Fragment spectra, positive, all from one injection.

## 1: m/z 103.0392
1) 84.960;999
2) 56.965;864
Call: Ion C4H7O3+, likely [M+H]+ of C4H6O3; structure open. Much of the strong signal is not assigned to this ion. The spectrum may be mixed. Elutes at 0.5 min. CE 35.

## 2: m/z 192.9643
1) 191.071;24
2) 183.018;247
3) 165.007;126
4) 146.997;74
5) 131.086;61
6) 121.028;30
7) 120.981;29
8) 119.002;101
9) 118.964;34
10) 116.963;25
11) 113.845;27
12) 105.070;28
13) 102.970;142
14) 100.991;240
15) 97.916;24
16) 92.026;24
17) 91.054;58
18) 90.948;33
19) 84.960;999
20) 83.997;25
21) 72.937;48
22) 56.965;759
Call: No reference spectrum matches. No formula scored well. The spectrum may be mixed. Elutes at 0.5 min. CE 35.

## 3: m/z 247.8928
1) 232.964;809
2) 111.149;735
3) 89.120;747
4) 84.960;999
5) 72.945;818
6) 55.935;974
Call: Reads as inorganic or metal-containing ion. Elutes at 0.5 min. CE 35.

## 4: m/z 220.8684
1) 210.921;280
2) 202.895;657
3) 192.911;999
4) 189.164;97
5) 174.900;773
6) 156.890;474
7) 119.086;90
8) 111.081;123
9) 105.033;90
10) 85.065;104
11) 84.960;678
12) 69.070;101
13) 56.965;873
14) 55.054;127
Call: Reads as inorganic or metal-containing ion. The spectrum may be mixed. Elutes at 0.6 min. CE 35.

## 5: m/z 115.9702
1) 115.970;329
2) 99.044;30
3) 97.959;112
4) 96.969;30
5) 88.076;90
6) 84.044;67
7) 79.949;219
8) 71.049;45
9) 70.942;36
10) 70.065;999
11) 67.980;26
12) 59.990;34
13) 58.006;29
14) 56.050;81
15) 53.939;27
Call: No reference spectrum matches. No formula scored well. The spectrum may be mixed. Elutes at 0.6 min. CE 35.

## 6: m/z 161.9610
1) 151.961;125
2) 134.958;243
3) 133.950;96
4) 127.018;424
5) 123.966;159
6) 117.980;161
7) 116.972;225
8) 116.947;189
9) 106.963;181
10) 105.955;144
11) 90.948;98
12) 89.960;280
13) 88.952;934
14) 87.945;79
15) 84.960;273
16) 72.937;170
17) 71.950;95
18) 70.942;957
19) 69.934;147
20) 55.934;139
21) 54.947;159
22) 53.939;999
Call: Reads as inorganic or metal-containing ion. The spectrum may be mixed. Elutes at 0.6 min. CE 35.

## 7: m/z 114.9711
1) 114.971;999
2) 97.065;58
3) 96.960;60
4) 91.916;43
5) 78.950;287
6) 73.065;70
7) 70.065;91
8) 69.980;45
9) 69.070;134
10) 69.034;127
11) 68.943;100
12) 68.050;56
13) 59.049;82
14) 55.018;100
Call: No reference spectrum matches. No formula scored well. Neutral losses: 2 H2O to 78.950. The spectrum may be mixed. Elutes at 0.7 min. CE 35.

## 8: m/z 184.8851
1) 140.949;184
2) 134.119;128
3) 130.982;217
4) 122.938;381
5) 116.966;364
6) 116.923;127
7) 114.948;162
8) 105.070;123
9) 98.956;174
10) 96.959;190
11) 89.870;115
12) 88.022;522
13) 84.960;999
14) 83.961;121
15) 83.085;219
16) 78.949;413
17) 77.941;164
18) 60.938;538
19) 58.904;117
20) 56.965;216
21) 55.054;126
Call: Reads as inorganic or metal-containing ion. Elutes at 0.7 min. CE 35.

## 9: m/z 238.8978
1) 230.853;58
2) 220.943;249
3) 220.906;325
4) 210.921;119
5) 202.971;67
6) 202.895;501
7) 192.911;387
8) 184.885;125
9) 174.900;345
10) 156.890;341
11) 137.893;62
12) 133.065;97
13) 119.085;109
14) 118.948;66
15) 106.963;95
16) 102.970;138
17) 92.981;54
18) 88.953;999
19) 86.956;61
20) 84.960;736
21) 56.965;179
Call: Reads as inorganic or metal-containing ion. Elutes at 0.7 min. CE 35.

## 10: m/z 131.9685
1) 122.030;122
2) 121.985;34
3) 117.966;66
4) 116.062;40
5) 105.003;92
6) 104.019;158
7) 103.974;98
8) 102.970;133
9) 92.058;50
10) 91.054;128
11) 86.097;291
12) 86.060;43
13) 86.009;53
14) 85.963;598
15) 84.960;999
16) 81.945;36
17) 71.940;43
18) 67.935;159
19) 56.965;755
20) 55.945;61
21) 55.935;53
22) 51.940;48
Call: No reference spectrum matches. No formula scored well. Neutral losses: CH2O2 to 85.963. Elutes at 0.7 min. CE 35.

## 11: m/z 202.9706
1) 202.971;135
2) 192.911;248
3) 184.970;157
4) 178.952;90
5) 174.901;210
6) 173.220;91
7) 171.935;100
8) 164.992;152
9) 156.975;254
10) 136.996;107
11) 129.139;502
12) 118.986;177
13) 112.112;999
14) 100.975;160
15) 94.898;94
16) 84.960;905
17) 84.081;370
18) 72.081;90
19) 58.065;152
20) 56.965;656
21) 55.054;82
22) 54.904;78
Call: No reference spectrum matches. No formula scored well. Elutes at 0.7 min. CE 35.

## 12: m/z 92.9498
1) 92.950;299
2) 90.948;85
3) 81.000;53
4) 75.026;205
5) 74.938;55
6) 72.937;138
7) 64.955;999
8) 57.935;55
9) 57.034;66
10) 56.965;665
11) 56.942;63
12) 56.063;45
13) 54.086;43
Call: Reads as inorganic or metal-containing ion. Elutes at 0.7 min. CE 35.

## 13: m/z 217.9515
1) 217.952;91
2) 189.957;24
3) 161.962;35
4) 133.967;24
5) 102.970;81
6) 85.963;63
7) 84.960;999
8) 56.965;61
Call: Reads as inorganic or metal-containing ion. Elutes at 0.7 min. CE 35.

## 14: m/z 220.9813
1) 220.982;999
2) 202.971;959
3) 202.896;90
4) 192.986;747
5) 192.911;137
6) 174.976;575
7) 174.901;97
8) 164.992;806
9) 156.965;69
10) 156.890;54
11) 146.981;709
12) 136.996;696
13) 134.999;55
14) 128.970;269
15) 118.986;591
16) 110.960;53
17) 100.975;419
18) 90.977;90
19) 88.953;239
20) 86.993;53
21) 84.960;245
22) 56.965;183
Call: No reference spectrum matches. No formula scored well. Neutral losses: H2O to 202.971, CO to 192.986, CH2O2 to 174.976, C2H2O3 to 146.981. Elutes at 0.7 min. CE 35.

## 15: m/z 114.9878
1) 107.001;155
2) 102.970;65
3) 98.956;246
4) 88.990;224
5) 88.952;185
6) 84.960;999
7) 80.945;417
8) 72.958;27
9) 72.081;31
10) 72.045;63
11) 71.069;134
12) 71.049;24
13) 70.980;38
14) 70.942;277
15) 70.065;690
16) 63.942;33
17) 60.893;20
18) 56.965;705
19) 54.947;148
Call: Reads as inorganic or metal-containing ion. Elutes at 0.7 min. CE 35.

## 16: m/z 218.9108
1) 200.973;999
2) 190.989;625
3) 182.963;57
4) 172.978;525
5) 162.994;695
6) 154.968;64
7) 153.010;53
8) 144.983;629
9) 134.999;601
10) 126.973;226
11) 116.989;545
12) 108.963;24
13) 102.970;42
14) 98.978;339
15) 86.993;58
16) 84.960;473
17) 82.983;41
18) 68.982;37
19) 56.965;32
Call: Reads as inorganic or metal-containing ion. The spectrum may be mixed. Elutes at 0.8 min. CE 35.

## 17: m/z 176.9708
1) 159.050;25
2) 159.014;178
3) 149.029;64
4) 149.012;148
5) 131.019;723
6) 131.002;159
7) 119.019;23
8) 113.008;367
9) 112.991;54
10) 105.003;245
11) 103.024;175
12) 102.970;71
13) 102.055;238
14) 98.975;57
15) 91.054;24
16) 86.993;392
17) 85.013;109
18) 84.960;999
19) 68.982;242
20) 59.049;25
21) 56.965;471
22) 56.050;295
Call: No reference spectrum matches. No formula scored well. The spectrum may be mixed. Elutes at 0.8 min. CE 35.

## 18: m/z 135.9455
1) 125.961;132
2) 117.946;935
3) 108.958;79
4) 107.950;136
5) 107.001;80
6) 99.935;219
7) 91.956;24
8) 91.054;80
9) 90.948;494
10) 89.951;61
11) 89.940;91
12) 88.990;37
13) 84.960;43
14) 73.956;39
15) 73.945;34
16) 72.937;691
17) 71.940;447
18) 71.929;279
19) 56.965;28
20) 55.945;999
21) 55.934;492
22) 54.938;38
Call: Reads as inorganic or metal-containing ion. Elutes at 0.8 min. CE 35.

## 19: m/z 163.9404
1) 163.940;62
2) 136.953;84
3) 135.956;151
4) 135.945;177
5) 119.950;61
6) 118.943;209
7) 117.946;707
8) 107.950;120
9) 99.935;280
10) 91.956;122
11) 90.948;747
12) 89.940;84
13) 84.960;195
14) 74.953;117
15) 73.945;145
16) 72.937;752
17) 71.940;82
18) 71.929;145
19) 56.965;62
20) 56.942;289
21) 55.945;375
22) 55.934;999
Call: Reads as inorganic or metal-containing ion. Elutes at 0.8 min. CE 35.

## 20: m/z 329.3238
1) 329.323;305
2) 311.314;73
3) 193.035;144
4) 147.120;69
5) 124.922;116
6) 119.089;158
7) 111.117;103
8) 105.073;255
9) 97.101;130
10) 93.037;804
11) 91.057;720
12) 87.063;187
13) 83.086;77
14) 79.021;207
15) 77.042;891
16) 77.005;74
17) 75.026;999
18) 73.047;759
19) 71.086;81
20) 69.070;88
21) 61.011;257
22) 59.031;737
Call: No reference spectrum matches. No formula scored well. By mass alone: 111.117 C8H15+, 97.101 C7H13+, 83.086 C6H11+, 71.086 C5H11+, 69.070 C5H9+. Elutes at 0.8 min. CE 35.

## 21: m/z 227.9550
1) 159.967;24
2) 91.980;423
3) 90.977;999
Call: Reads as inorganic or metal-containing ion. Elutes at 0.8 min. CE 35.

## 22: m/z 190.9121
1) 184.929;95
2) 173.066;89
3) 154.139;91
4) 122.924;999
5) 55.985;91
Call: Reads as inorganic or metal-containing ion. Elutes at 0.8 min. CE 35.

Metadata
Instrument: Thermo Orbitrap ID-X tribrid
Run type: pooled QC
This injection: chromatography: Reversed phase; Thermo Accucore C18 (100 2.1mm, 2.6um); material: Blood (plasma)
Title: Metabolomics of COVID patients
